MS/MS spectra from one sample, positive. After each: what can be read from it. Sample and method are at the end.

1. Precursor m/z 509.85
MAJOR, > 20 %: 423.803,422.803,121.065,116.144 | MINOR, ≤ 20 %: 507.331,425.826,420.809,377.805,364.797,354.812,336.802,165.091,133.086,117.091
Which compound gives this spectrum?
Reads as inorganic or metal-containing ion. A better scan would help confirm this. Estimated probability 0.77. RT = 83.7 min

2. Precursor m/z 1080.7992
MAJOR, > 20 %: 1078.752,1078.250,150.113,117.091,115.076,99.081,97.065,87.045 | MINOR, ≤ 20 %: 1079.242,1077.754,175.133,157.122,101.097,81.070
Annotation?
Small ions: 150.113 C6H16NO3+, 117.091 C6H13O2+, 115.076 C6H11O2+, 99.081 C6H11O+, 87.045 C4H7O2+. RT = 83.7 min

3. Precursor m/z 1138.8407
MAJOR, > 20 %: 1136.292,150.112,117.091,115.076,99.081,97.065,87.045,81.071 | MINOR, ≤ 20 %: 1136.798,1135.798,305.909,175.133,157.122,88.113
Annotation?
Small ions: 117.091 C6H13O2+, 115.076 C6H11O2+, 99.081 C6H11O+, 97.065 C6H9O+, 87.045 C4H7O2+. RT = 83.7 min

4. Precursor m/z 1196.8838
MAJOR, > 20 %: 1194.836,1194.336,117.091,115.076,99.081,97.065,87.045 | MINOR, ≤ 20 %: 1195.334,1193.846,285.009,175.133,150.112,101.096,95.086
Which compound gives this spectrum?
Small ions: 117.091 C6H13O2+, 115.076 C6H11O2+, 99.081 C6H11O+, 97.065 C6H9O+, 87.045 C4H7O2+. RT = 83.7 min

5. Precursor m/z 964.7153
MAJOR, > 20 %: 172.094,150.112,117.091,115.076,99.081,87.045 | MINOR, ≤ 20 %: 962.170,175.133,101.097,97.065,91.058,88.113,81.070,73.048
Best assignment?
Small ions: 117.091 C6H13O2+, 115.076 C6H11O2+, 99.081 C6H11O+, 87.045 C4H7O2+, 81.070 C6H9+. RT = 83.8 min

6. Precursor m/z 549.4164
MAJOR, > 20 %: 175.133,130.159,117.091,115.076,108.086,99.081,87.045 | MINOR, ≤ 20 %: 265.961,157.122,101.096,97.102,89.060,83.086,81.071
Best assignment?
Small ions: 130.159 C8H20N+, 117.091 C6H13O2+, 115.076 C6H11O2+, 99.081 C6H11O+, 87.045 C4H7O2+. RT = 83.8 min

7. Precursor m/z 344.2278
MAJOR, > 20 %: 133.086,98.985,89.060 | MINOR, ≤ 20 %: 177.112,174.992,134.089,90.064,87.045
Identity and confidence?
Small ions: 89.060 C4H9O2+. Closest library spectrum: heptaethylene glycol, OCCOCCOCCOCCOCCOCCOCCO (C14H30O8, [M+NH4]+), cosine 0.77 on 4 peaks; too weak to name it. RT = 83.9 min

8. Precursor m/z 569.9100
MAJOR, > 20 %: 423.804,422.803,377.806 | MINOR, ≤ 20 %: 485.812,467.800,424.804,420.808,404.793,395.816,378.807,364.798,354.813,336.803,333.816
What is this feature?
Reads as inorganic or metal-containing ion. Estimated probability 0.80. RT = 83.9 min

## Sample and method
Organism: Theonella swinhoei
Instrument: Q Exactive
Preparation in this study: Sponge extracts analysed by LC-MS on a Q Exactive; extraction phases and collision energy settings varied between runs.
Data set: Theonella swinhoei (white chemotype)
Accession: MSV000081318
